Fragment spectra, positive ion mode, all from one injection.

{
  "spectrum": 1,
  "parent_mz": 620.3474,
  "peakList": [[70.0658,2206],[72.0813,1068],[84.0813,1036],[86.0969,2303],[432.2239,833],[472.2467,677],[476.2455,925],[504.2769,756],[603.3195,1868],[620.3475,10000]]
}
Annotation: Small ions: 86.0969 C5H12N+, 84.0813 C5H10N+, 72.0813 C4H10N+, 70.0658 C4H8N+. No confident formula. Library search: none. tR 7.1 min.

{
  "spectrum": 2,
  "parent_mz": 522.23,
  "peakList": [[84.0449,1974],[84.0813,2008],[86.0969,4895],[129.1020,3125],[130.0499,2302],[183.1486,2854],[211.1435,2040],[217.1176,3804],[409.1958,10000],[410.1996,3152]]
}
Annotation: Small ions: 130.0499 C5H8NO3+, 86.0969 C5H12N+, 84.0813 C5H10N+, 84.0449 C4H6NO+. No confident formula. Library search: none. tR 7.1 min.

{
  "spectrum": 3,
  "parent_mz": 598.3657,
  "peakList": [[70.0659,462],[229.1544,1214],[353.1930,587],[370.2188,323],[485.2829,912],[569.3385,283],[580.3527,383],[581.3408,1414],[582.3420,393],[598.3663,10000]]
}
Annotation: No confident formula. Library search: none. tR 7.1 min.

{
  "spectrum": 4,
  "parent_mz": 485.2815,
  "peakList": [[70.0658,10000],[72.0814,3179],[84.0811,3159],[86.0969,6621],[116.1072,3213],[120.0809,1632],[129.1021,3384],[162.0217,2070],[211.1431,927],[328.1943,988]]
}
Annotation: Small ions: 120.0809 C8H10N+, 116.1072 C6H14NO+, 86.0969 C5H12N+, 84.0811 C5H10N+, 72.0814 C4H10N+, 70.0658 C4H8N+. No confident formula. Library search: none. tR 7.1 min.

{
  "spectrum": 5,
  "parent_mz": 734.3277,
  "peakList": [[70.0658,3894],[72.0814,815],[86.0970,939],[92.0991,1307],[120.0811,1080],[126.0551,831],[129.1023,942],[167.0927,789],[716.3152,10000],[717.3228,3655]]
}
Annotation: Small ions: 129.1023 C6H13N2O+, 126.0551 C6H8NO2+, 120.0811 C8H10N+, 86.0970 C5H12N+, 72.0814 C4H10N+, 70.0658 C4H8N+. No confident formula. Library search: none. tR 7.1 min.

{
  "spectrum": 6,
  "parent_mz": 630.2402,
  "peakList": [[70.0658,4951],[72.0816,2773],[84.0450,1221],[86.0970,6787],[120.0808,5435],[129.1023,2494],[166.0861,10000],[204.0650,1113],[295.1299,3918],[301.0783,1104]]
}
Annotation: Small ions: 129.1023 C6H13N2O+, 120.0808 C8H10N+, 86.0970 C5H12N+, 84.0450 C4H6NO+, 70.0658 C4H8N+. No confident formula. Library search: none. tR 7.1 min.

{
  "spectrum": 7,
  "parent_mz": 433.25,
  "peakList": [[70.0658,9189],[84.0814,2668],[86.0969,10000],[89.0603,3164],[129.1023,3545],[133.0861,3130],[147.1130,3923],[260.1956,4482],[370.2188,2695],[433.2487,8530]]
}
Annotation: Small ions: 147.1130 C6H15N2O2+, 133.0861 C6H13O3+, 129.1023 C6H13N2O+, 89.0603 C4H9O2+, 86.0969 C5H12N+, 84.0814 C5H10N+, 70.0658 C4H8N+. No confident formula. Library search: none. tR 7.1 min.

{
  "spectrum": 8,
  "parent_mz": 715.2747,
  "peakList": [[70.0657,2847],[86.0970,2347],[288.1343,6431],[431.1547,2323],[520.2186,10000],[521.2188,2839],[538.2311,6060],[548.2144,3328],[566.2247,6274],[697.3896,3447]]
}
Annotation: Small ions: 86.0970 C5H12N+, 70.0657 C4H8N+. No confident formula. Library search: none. tR 7.1 min.

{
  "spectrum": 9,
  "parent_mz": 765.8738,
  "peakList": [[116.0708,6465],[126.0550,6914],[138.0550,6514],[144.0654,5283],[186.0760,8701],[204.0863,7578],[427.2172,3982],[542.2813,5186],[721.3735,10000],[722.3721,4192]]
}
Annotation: Small ions: 144.0654 C6H10NO3+, 138.0550 C7H8NO2+, 126.0550 C6H8NO2+, 116.0708 C5H10NO2+. No confident formula. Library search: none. tR 7.1 min.

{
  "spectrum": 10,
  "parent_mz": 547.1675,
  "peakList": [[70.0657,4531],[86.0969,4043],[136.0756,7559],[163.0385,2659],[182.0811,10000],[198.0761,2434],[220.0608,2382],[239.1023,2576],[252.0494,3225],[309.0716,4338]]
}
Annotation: Small ions: 86.0969 C5H12N+, 70.0657 C4H8N+. No confident formula. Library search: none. tR 7.1 min.

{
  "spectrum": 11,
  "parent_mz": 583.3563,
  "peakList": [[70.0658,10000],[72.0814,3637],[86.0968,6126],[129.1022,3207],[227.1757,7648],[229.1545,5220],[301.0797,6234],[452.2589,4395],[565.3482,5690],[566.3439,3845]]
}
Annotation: Small ions: 129.1022 C6H13N2O+, 86.0968 C5H12N+, 72.0814 C4H10N+, 70.0658 C4H8N+. No confident formula. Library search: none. tR 7.1 min.

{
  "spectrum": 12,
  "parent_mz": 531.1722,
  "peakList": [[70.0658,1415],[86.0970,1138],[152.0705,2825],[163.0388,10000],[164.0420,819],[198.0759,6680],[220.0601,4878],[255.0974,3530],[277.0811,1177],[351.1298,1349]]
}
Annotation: Small ions: 86.0970 C5H12N+, 70.0658 C4H8N+. No confident formula. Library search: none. tR 7.1 min.

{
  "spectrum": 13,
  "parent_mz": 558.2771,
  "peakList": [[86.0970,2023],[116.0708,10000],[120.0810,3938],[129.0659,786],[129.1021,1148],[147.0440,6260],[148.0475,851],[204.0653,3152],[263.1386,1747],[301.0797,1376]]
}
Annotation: Small ions: 129.0659 C5H9N2O2+, 120.0810 C8H10N+, 116.0708 C5H10NO2+, 86.0970 C5H12N+. No confident formula. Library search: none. tR 7.1 min.

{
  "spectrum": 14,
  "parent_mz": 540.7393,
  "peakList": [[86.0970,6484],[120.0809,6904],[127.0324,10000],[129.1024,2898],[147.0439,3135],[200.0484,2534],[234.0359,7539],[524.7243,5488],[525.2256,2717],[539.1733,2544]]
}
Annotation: Small ions: 129.1024 C6H13N2O+, 120.0809 C8H10N+, 86.0970 C5H12N+. No confident formula. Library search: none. tR 7.2 min.

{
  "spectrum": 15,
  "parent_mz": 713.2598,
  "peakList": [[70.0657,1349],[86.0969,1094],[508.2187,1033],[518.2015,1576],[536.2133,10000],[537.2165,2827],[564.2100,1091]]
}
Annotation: Small ions: 86.0969 C5H12N+, 70.0657 C4H8N+. No confident formula. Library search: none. tR 7.2 min.

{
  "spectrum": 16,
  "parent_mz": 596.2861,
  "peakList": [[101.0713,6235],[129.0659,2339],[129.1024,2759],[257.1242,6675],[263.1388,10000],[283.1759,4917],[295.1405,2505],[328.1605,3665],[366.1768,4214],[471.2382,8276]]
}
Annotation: Small ions: 129.1024 C6H13N2O+, 129.0659 C5H9N2O2+, 101.0713 C4H9N2O+. No confident formula. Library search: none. tR 7.2 min.

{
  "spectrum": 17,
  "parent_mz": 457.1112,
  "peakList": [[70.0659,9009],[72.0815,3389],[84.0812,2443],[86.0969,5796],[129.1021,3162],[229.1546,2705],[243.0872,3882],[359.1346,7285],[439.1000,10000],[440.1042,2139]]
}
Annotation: Small ions: 86.0969 C5H12N+, 84.0812 C5H10N+, 72.0815 C4H10N+, 70.0659 C4H8N+. No confident formula. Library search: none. tR 7.2 min.

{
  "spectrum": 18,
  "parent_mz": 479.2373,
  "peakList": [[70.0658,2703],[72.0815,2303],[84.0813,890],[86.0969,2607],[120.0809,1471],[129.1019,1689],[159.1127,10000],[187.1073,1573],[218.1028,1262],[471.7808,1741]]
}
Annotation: Small ions: 120.0809 C8H10N+, 86.0969 C5H12N+, 84.0813 C5H10N+, 72.0815 C4H10N+, 70.0658 C4H8N+. No confident formula. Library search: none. tR 7.2 min.

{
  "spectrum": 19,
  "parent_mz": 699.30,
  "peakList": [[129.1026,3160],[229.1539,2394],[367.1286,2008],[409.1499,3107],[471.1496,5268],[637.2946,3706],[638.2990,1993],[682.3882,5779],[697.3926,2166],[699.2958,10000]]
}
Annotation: Small ions: 129.1026 C6H13N2O+. No confident formula. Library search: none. tR 7.2 min.

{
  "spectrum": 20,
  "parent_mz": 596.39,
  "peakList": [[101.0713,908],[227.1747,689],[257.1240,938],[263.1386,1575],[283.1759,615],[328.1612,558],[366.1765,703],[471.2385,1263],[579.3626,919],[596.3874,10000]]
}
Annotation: Small ions: 101.0713 C4H9N2O+. No confident formula. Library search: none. tR 7.2 min.

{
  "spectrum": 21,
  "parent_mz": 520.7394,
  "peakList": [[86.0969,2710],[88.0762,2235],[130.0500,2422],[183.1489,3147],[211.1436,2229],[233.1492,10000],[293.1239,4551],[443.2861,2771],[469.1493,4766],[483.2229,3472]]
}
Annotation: Small ions: 130.0500 C5H8NO3+, 88.0762 C4H10NO+, 86.0969 C5H12N+. No confident formula. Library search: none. tR 7.2 min.

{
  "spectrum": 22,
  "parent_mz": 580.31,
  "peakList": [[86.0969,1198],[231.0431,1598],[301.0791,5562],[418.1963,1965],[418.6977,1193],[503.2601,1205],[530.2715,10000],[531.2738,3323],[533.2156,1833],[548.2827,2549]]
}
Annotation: Small ions: 86.0969 C5H12N+. No confident formula. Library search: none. tR 7.2 min.

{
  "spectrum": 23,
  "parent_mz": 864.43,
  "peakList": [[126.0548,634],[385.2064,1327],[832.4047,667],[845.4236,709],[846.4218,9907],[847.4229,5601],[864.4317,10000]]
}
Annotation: Small ions: 126.0548 C6H8NO2+. No confident formula. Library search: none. tR 7.2 min.

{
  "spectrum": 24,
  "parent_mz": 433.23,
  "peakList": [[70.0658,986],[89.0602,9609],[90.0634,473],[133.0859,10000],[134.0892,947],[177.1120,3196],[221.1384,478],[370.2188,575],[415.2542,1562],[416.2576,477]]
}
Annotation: Small ions: 133.0859 C6H13O3+, 89.0602 C4H9O2+, 70.0658 C4H8N+. No confident formula. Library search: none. tR 7.2 min.

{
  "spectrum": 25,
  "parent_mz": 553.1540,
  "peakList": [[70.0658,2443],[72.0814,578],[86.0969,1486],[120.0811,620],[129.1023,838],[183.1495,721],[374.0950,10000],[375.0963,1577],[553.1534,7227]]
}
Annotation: Small ions: 129.1023 C6H13N2O+, 120.0811 C8H10N+, 86.0969 C5H12N+, 72.0814 C4H10N+, 70.0658 C4H8N+. No confident formula. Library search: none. tR 7.3 min.

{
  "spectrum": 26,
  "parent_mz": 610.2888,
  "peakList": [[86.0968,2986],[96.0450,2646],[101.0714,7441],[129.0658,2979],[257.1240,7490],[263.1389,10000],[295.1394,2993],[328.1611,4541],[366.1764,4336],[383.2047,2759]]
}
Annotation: Small ions: 129.0658 C5H9N2O2+, 101.0714 C4H9N2O+, 96.0450 C5H6NO+, 86.0968 C5H12N+. No confident formula. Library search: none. tR 7.3 min.

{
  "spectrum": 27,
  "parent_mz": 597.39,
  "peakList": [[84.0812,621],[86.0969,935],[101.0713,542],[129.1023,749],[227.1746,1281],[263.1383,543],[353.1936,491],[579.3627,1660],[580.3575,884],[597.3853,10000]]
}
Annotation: Small ions: 129.1023 C6H13N2O+, 101.0713 C4H9N2O+, 86.0969 C5H12N+, 84.0812 C5H10N+. No confident formula. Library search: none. tR 7.3 min.

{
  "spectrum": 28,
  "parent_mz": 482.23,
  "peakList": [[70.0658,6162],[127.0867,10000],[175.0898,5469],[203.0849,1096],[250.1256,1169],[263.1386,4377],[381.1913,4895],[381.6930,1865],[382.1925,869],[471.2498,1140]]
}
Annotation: Small ions: 127.0867 C6H11N2O+, 70.0658 C4H8N+. No confident formula. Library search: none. tR 7.3 min.

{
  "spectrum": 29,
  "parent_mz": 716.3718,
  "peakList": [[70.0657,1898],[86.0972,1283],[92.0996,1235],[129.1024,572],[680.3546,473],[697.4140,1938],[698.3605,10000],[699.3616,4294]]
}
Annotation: Small ions: 129.1024 C6H13N2O+, 86.0972 C5H12N+, 70.0657 C4H8N+. No confident formula. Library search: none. tR 7.3 min.

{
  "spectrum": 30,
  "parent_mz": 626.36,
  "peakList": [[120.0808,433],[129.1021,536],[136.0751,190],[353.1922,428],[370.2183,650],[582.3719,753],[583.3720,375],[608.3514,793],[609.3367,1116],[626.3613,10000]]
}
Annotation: Small ions: 129.1021 C6H13N2O+, 120.0808 C8H10N+. No confident formula. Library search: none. tR 7.3 min.

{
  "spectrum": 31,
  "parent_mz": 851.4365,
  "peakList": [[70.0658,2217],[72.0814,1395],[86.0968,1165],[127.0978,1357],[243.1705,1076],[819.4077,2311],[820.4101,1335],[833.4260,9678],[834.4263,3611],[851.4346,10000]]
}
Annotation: Small ions: 127.0978 C5H11N4+, 86.0968 C5H12N+, 72.0814 C4H10N+, 70.0658 C4H8N+. No confident formula. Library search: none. tR 7.3 min.

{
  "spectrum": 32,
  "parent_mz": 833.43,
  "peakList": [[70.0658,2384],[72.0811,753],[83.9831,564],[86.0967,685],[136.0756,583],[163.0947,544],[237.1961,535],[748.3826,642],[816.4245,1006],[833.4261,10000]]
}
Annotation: Small ions: 86.0967 C5H12N+, 72.0811 C4H10N+, 70.0658 C4H8N+. No confident formula. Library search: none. tR 7.3 min.

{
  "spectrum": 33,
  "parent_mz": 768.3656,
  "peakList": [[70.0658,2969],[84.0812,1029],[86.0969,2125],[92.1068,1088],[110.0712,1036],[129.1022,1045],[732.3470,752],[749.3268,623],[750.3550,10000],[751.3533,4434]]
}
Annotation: Small ions: 129.1022 C6H13N2O+, 110.0712 C5H8N3+, 86.0969 C5H12N+, 84.0812 C5H10N+, 70.0658 C4H8N+. No confident formula. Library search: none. tR 7.3 min.

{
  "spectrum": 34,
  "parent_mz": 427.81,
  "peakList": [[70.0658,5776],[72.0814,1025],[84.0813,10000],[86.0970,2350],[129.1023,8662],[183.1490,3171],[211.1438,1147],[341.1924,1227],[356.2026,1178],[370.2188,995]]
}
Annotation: Small ions: 129.1023 C6H13N2O+, 86.0970 C5H12N+, 84.0813 C5H10N+, 72.0814 C4H10N+, 70.0658 C4H8N+. No confident formula. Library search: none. tR 7.3 min.

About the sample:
Sample origin: Theonella swinhoei
Acquired on: Q Exactive
Preparation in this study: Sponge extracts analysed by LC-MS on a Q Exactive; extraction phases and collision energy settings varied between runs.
Run details: material: sponge tissue
Title: Theonella swinhoei (white chemotype)
MassIVE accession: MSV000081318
